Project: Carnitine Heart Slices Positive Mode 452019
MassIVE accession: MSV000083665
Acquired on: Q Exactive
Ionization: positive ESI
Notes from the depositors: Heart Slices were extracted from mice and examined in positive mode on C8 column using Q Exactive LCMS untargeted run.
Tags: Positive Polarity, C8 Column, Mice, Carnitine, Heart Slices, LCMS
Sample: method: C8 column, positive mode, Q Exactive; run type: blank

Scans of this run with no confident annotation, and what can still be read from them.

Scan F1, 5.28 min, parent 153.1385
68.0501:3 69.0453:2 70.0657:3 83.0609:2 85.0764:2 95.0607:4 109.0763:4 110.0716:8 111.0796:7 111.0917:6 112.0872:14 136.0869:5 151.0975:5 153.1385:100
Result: Composition C9H17N2+; not identified further.

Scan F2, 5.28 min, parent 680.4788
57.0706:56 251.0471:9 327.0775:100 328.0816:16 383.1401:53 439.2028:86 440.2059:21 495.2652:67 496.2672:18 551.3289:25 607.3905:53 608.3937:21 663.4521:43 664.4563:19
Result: [M+NH4]+ of C42H63O4P, probably Tris(2,4-di-tert-butylphenyl)phosphate, CC(C)(C)c1ccc(OP(=O)(Oc2ccc(C(C)(C)C)cc2C(C)(C)C)Oc2ccc(C(C)(C)C)cc2C(C)(C)C)c(C(C)(C)C)c1. Likely class: Organic phosphoric acids and derivatives. Confidence 0.72.
Peak formulas, by exact mass: 57.0706 C4H9+ | 251.0471 C12H12O4P+ | 327.0775 C18H16O4P+ | 383.1401 C22H24O4P+ | 439.2028 C26H32O4P+ | 495.2652 C30H40O4P+ (C12H27N lost) | 551.3289 C34H48O4P+ (C8H19N lost) | 607.3905 C38H56O4P+ (C4H11N lost) | 663.4521 C42H64O4P+ (NH3 lost)
Chance of each structure for C42H63O4P [M+NH4]+: 72% Tris(2,4-di-tert-butylphenyl)phosphate, CC(C)(C)c1ccc(OP(=O)(Oc2ccc(C(C)(C)C)cc2C(C)(C)C)Oc2ccc(C(C)(C)C)cc2C(C)(C)C)c(C(C)(C)C)c1 | 28% not listed

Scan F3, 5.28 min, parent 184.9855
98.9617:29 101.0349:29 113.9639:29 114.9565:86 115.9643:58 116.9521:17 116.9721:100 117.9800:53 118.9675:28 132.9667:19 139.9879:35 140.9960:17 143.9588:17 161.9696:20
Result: Likely inorganic or metal-containing ion. Confidence 0.80.

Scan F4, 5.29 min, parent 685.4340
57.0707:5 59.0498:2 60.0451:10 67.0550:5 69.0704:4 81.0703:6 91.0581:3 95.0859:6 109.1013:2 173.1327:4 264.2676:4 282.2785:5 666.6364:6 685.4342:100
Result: Tentative composition C42H63NaO4P+. This ion alone may not settle the call. Confidence 0.83.
Peak formulas, by exact mass: 57.0707 C4H9+ | 59.0498 C3H7O+ | 67.0550 C5H7+ | 69.0704 C5H9+ | 81.0703 C6H9+ | 95.0859 C7H11+ | 109.1013 C8H13+ | 173.1327 C13H17+ | 685.4342 C42H63NaO4P+ (precursor)

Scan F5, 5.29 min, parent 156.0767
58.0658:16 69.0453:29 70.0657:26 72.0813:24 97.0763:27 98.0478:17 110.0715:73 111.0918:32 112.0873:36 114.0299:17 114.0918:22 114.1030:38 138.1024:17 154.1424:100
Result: C6H10N3O2+; most likely C6H9N3O2 as [M+H]+. No structure assigned. Confidence 0.77.
Peak formulas, by exact mass: 58.0658 C3H8N+ (C3H2N2O2 lost) | 69.0453 C3H5N2+ (C3H5NO2 lost) | 70.0657 C4H8N+ (C2H2N2O2 lost) | 72.0813 C4H10N+ (C2N2O2 lost) | 97.0763 C5H9N2+ (CHNO2 lost) | 110.0715 C5H8N3+ (CH2O2 lost) | 112.0873 C5H10N3+ (CO2 lost) | 114.0299 C3H4N3O2+ (C3H6 lost)
Chance of each structure for C6H9N3O2 [M+H]+: 17% histidine, NC(Cc1c[nH]cn1)C(=O)O | 83% not listed

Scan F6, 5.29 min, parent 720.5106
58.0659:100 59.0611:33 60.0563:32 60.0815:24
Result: Low-mass fragments fit 60.0815 C3H10N+, 59.0611 C2H7N2+, 58.0659 C3H8N+.

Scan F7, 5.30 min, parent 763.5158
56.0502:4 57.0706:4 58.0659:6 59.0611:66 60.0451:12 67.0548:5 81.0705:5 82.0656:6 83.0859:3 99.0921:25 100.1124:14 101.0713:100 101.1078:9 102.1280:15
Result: Low-mass fragments fit 102.1280 C6H16N+, 101.1078 C5H13N2+, 101.0713 C4H9N2O+, 100.1124 C6H14N+, 99.0921 C5H11N2+, 82.0656 C5H8N+, 67.0548 C5H7+, 60.0451 C2H6NO+, 59.0611 C2H7N2+, 58.0659 C3H8N+.

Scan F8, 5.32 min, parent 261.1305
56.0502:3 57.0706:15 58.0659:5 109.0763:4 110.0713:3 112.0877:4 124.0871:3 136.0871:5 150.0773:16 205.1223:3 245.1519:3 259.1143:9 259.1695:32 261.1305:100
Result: Tentative composition C10H22NaO6+. This ion alone may not settle the call.

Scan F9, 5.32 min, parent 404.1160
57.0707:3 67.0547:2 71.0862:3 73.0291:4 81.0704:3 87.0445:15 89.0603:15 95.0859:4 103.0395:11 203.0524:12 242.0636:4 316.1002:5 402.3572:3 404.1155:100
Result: Ranked ion formulas (unconfirmed): C14H23NNaO11+ (score 0.56, explains 79%); C20H22NO6S+ (score 0.44, explains 79%). The first would be C14H23NO11 as [M+Na]+. If C14H23NNaO11+: fragments: 316.1002 C11H19NNaO8+, 242.0636 C8H13NNaO6+, 203.0524 C6H12NaO6+, 103.0395 C4H7O3+, 95.0859 C7H11+, 89.0603 C4H9O2+, 87.0445 C4H7O2+, 81.0704 C6H9+, 73.0291 C3H5O2+, 71.0862 C5H11+, 67.0547 C5H7+, 57.0707 C4H9+. Precursor loses C6H10O5 to 242.0636.

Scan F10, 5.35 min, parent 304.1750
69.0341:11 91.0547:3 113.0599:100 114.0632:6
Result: [M+NH4]+ of C14H22O6, probably C=C(C)C(=O)OCCOCCOCCOC(=O)C(=C)C. Likely class: Carboxylic acids and derivatives. Confidence 0.75.
Peak formulas, by exact mass: 69.0341 C4H5O+ | 113.0599 C6H9O2+ (C8H17NO4 lost)
Chance of each structure for C14H22O6 [M+NH4]+: 75% C=C(C)C(=O)OCCOCCOCCOC(=O)C(=C)C | 25% not listed

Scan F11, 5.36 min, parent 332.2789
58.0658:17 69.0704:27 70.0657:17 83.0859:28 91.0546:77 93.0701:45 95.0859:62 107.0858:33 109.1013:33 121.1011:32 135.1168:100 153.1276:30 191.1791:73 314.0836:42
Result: C18H38NO4+; most likely C18H34O4 as [M+NH4]+. No structure assigned. Confidence 0.83.
Peak formulas, by exact mass: 69.0704 C5H9+ | 83.0859 C6H11+ | 91.0546 C7H7+ | 93.0701 C7H9+ | 95.0859 C7H11+ | 107.0858 C8H11+ | 109.1013 C8H13+ | 121.1011 C9H13+ | 135.1168 C10H15+ (C8H23NO4 lost) | 153.1276 C10H17O+ (C8H21NO3 lost)
Chance of each structure for C18H34O4 [M+NH4]+: 23% CC(C)CC(C)(C#CC(C)(CC(C)C)OCCO)OCCO | 77% not listed

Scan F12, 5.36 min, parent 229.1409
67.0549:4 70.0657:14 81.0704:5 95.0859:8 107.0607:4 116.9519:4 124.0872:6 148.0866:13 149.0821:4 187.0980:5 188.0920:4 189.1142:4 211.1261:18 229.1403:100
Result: Low-mass fragments fit 149.0821 C7H9N4+, 148.0866 C8H10N3+, 124.0872 C6H10N3+, 107.0607 C6H7N2+.

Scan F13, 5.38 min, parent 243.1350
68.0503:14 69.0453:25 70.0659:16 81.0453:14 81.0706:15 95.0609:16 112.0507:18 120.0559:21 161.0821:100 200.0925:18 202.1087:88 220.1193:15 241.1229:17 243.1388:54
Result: Ranked ion formulas (unconfirmed): C12H15N6+ (score 0.56, explains 78%). If C12H15N6+: fragments: 202.1087 C10H12N5+, 200.0925 C10H10N5+, 161.0821 C8H9N4+, 120.0559 C6H6N3+, 95.0609 C5H7N2+, 81.0706 C6H9+, 81.0453 C4H5N2+, 70.0659 C4H8N+, 69.0453 C3H5N2+, 68.0503 C4H6N+.

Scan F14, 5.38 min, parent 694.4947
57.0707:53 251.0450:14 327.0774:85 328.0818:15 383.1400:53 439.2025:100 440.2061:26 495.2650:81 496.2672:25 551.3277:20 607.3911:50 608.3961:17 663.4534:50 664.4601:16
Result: Precursor loses CH5N to 663.4534.

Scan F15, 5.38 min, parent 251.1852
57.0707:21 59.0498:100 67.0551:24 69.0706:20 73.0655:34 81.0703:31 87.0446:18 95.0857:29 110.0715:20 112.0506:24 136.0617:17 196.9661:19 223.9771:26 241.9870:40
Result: Low-mass fragments fit 112.0506 C4H6N3O+, 110.0715 C5H8N3+, 81.0703 C6H9+, 73.0655 C4H9O+, 69.0706 C5H9+, 59.0498 C3H7O+.

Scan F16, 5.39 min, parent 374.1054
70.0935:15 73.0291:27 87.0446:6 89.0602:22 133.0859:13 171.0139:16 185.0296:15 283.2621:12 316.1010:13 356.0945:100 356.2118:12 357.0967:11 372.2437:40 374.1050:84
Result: C13H21NNaO10+; most likely C13H21NO10 as [M+Na]+. No structure assigned. Confidence 0.88.
Peak formulas, by exact mass: 73.0291 C3H5O2+ | 87.0446 C4H7O2+ | 89.0602 C4H9O2+ | 133.0859 C6H13O3+ | 171.0139 C3H7O8+ | 185.0296 C4H9O8+ (C9H12NNaO2 lost) | 316.1010 C11H19NNaO8+ (C2H2O2 lost) | 356.0945 C13H19NNaO9+ (H2O lost) | 374.1050 C13H21NNaO10+ (precursor)
Chance of each structure for C13H21NO10 [M+Na]+: 10% N-Acetyl-9-O-acetylneuraminic acid, CC(=O)NC1C(O)CC(O)(C(=O)O)OC1C(O)C(O)COC(C)=O | 3% CC(=O)NC1C(C(O)C(O)CO)OC(O)(C(=O)O)CC1(O)C(C)=O | 87% not listed

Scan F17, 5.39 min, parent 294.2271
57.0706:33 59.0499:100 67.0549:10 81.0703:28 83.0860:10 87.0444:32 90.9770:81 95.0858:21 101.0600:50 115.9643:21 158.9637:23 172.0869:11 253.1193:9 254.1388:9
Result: Tentative composition C14H32NO5+. This ion alone may not settle the call. Confidence 0.69.
Peak formulas, by exact mass: 57.0706 C4H9+ | 59.0499 C3H7O+ | 67.0549 C5H7+ | 81.0703 C6H9+ | 83.0860 C6H11+ | 87.0444 C4H7O2+ | 95.0858 C7H11+ (C7H21NO5 lost) | 101.0600 C5H9O2+ (C9H23NO3 lost)

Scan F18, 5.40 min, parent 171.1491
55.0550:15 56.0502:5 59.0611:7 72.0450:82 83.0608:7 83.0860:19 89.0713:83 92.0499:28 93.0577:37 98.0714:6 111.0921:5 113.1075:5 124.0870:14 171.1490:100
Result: C9H19N2O+; most likely C9H18N2O as [M+H]+. No structure assigned. Confidence 0.88.
Peak formulas, by exact mass: 55.0550 C4H7+ (C5H12N2O lost) | 56.0502 C3H6N+ (C6H13NO lost) | 59.0611 C2H7N2+ (C7H12O lost) | 72.0450 C3H6NO+ (C6H13N lost) | 83.0608 C4H7N2+ (C5H12O lost) | 83.0860 C6H11+ (C3H8N2O lost) | 89.0713 C3H9N2O+ (C6H10 lost) | 92.0499 C6H6N+ (C3H13NO lost) | 93.0577 C6H7N+• | 111.0921 C6H11N2+ (C3H8O lost) | 113.1075 C6H13N2+ (C3H6O lost)
Chance of each structure for C9H18N2O [M+H]+: 35% 3-Cyclohexyl-1,1-dimethylurea, CN(C)C(=O)NC1CCCCC1 | 65% not listed

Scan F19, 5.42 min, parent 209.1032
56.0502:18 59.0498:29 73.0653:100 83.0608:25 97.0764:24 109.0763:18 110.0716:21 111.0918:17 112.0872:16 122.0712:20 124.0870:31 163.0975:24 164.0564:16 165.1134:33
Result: Tentative composition C9H13N4O2+. A better scan would help confirm this. Confidence 0.85.
Peak formulas, by exact mass: 56.0502 C3H6N+ (C6H7N3O2 lost) | 59.0498 C3H7O+ (C6H6N4O lost) | 73.0653 C4H9O+ (C5H4N4O lost) | 83.0608 C4H7N2+ (C5H6N2O2 lost) | 97.0764 C5H9N2+ (C4H4N2O2 lost) | 109.0763 C6H9N2+ (C3H4N2O2 lost) | 110.0716 C5H8N3+ (C4H5NO2 lost) | 111.0918 C6H11N2+ (C3H2N2O2 lost) | 112.0872 C5H10N3+ (C4H3NO2 lost) | 122.0712 C6H8N3+ (C3H5NO2 lost) | 124.0870 C6H10N3+ (C3H3NO2 lost) | 163.0975 C8H11N4+ (CH2O2 lost) | 165.1134 C8H13N4+ (CO2 lost)

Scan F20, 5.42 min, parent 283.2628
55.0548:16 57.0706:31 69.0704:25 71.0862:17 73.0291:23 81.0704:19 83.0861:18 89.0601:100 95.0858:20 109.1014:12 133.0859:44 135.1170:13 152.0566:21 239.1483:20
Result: C18H35O2+; most likely C18H34O2 as [M+H]+. No structure assigned. Confidence 0.88.
Peak formulas, by exact mass: 55.0548 C4H7+ | 57.0706 C4H9+ | 69.0704 C5H9+ | 71.0862 C5H11+ | 73.0291 C3H5O2+ | 81.0704 C6H9+ | 83.0861 C6H11+ | 95.0858 C7H11+ (C11H24O2 lost) | 109.1014 C8H13+ (C10H22O2 lost) | 135.1170 C10H15+ (C8H20O2 lost)

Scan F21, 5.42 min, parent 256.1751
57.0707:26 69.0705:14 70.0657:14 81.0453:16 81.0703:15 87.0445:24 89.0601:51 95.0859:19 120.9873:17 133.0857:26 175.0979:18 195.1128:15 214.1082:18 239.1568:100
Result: Tentative composition C10H26NO6+. This ion alone may not settle the call.

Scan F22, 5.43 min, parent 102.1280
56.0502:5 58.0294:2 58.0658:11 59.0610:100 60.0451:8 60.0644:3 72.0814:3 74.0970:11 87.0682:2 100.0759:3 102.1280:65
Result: Composition C6H16N+; not identified further. Much of the strong signal is not assigned to this ion.

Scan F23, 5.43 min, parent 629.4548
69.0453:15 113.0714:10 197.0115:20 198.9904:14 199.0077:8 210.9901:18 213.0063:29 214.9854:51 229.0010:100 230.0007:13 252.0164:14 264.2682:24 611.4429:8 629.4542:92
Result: Low-mass fragments fit 113.0714 C5H9N2O+, 69.0453 C3H5N2+.

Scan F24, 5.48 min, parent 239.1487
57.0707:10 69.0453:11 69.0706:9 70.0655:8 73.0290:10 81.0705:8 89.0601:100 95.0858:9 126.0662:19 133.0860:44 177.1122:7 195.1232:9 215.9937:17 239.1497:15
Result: [M+H]+ of C10H22O6, probably pentaethylene glycol, OCCOCCOCCOCCOCCO. Confidence 0.84.
Peak formulas, by exact mass: 57.0707 C4H9+ (C6H14O6 lost) | 69.0706 C5H9+ (C5H14O6 lost) | 73.0290 C3H5O2+ (C7H18O4 lost) | 81.0705 C6H9+ (C4H14O6 lost) | 89.0601 C4H9O2+ (C6H14O4 lost) | 95.0858 C7H11+ (C3H12O6 lost) | 133.0860 C6H13O3+ (C4H10O3 lost) | 177.1122 C8H17O4+ (C2H6O2 lost) | 195.1232 C8H19O5+ (C2H4O lost) | 239.1497 C10H23O6+ (precursor)
Chance of each structure for C10H22O6 [M+H]+: 84% pentaethylene glycol, OCCOCCOCCOCCOCCO | 16% not listed

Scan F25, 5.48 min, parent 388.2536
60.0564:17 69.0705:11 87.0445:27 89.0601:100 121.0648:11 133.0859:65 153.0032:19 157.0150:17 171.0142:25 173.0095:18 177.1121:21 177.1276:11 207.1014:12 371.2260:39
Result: [M+NH4]+ of C16H34O9, probably Octaethylene glycol, OCCOCCOCCOCCOCCOCCOCCOCCO. Confidence 0.83.
Peak formulas, by exact mass: 69.0705 C5H9+ | 87.0445 C4H7O2+ | 89.0601 C4H9O2+ | 121.0648 C8H9O+ | 133.0859 C6H13O3+ | 153.0032 C3H5O7+ | 171.0142 C3H7O8+ | 177.1121 C8H17O4+ | 177.1276 C12H17O+ | 207.1014 C12H15O3+ (C4H23NO6 lost)
Chance of each structure for C16H34O9 [M+NH4]+: 83% Octaethylene glycol, OCCOCCOCCOCCOCCOCCOCCOCCO | 17% not listed

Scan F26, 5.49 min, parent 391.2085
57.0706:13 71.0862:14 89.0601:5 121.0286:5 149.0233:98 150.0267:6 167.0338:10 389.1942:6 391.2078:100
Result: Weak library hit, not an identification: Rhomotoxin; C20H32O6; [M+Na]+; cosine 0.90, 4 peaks. Ranked ion formulas (unconfirmed): C20H32NaO6+ (score 0.27, explains 68%). Low-mass fragments fit 71.0862 C5H11+.

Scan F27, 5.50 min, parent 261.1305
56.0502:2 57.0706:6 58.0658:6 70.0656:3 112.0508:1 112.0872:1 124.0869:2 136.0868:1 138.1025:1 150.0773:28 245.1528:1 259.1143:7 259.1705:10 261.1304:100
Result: Low-mass fragments fit 124.0869 C6H10N3+, 58.0658 C3H8N+, 57.0706 C4H9+, 56.0502 C3H6N+.

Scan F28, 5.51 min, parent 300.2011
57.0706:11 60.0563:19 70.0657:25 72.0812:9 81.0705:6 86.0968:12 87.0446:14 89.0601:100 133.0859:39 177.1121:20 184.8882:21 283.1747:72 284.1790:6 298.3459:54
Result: Tentative composition C12H30NO7+. A better scan would help confirm this. Confidence 0.84.
Peak formulas, by exact mass: 57.0706 C4H9+ | 81.0705 C6H9+ | 87.0446 C4H7O2+ | 89.0601 C4H9O2+ | 133.0859 C6H13O3+ (C6H17NO4 lost) | 283.1747 C12H27O7+ (NH3 lost)

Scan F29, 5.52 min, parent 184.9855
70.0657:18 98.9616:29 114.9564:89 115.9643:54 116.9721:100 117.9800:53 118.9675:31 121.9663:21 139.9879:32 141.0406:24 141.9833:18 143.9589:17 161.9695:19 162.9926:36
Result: Likely inorganic or metal-containing ion. Confidence 0.80.
